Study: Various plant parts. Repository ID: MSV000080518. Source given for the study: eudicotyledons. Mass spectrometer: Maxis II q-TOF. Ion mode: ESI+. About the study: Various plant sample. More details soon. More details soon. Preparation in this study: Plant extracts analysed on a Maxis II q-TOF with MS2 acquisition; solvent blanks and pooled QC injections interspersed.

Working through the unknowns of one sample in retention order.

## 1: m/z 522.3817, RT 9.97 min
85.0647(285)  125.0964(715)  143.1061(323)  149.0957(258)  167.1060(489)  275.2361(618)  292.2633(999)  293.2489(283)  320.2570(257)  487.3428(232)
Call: Ion C30H52NO6+, likely [M+H]+ of C30H51NO6; structure open. This scan alone may not settle the call.
Peak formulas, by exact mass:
85.0647: C5H9O+
125.0964: C8H13O+
149.0957: C10H13O+
292.2633: C19H34NO+
293.2489: C19H33O2+
487.3428: C30H47O5+

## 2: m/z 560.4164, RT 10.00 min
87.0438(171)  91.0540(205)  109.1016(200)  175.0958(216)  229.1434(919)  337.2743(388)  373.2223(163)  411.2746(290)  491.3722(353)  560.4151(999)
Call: Low-mass fragments fit 109.1016 C8H13+, 91.0540 C7H7+, 87.0438 C4H7O2+. Commonly read as 91.0540 (benzyl or tropylium), though other structures fit.

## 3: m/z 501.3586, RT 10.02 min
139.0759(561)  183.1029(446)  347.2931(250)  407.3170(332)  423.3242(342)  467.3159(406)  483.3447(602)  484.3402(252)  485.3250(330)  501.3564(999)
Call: Ion C31H49O5+, likely [M+H]+ of C31H48O5; structure open.
Peak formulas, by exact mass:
139.0759: C8H11O2+
183.1029: C10H15O3+
407.3170: C25H43O4+
467.3159: C30H43O4+
485.3250: C30H45O5+
501.3564: precursor

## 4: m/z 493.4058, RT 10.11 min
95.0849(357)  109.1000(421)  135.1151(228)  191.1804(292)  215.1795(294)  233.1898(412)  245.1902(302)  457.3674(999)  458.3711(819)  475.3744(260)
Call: Neutral losses: H2O + NH3 to 458.3711.

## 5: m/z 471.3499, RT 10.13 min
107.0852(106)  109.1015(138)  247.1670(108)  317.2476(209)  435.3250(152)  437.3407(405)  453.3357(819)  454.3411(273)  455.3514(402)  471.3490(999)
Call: Ion C30H47O4+, likely [M+H]+ of C30H46O4; structure open.
Peak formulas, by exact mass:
107.0852: C8H11+
109.1015: C8H13+
317.2476: C21H33O2+
435.3250: C30H43O2+
453.3357: C30H45O3+
471.3490: precursor

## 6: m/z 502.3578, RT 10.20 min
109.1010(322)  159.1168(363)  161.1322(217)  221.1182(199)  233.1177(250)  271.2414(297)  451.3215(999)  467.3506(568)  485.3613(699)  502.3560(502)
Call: Low-mass fragments fit 109.1010 C8H13+.

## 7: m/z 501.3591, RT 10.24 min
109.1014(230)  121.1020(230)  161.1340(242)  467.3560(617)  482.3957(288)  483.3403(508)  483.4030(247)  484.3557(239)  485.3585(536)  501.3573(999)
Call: Ion formula C31H49O5+; adduct and structure open. Another ion of the same compound would help confirm this.

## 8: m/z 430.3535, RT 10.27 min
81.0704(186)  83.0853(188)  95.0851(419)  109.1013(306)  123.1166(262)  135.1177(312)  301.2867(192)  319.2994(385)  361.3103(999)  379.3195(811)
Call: Ion formula probably C24H48NO5+.

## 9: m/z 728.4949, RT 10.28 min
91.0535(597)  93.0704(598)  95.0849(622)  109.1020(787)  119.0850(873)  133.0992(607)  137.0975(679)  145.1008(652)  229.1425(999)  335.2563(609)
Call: Ion formula probably C39H70NO11+. This scan alone may not settle the call.
Peak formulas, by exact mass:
91.0535: C7H7+
93.0704: C7H9+
95.0849: C7H11+
109.1020: C8H13+
119.0850: C9H11+
137.0975: C9H13O+
145.1008: C11H13+

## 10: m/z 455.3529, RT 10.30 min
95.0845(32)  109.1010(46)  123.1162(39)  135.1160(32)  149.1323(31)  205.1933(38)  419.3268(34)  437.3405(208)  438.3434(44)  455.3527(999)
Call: Ion formula C30H47O3+; adduct and structure open. This scan alone may not settle the call.

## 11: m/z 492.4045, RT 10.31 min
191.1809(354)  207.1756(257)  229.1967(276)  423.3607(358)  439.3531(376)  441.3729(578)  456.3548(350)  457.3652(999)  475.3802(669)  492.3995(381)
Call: Ion formula C30H54NO4+; adduct and structure open. This scan alone may not settle the call.

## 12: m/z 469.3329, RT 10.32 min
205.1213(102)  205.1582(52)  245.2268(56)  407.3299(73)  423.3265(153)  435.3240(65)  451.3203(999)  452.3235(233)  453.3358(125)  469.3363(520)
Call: Ion C30H45O4+, likely [M+H]+ of C30H44O4; structure open.
Peak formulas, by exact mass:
205.1582: C14H21O+
245.2268: C18H29+
407.3299: C29H43O+
423.3265: C29H43O2+
451.3203: C30H43O3+
469.3363: precursor

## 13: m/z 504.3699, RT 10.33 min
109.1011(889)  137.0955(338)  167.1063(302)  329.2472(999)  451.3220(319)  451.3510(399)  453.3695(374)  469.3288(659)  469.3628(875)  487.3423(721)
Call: Ion formula probably C30H50NO5+.
Peak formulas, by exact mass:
109.1011: C8H13+
167.1063: C10H15O2+
329.2472: C22H33O2+
451.3220: C30H43O3+
487.3423: C30H47O5+

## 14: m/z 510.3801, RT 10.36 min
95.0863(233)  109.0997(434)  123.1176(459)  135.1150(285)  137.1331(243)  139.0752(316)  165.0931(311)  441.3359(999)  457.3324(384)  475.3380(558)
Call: Ion formula C29H52NO6+; adduct and structure open.

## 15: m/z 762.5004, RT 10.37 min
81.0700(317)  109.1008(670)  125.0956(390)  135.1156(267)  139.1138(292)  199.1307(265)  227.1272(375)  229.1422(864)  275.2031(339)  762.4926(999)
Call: Low-mass fragments fit 81.0700 C6H9+.
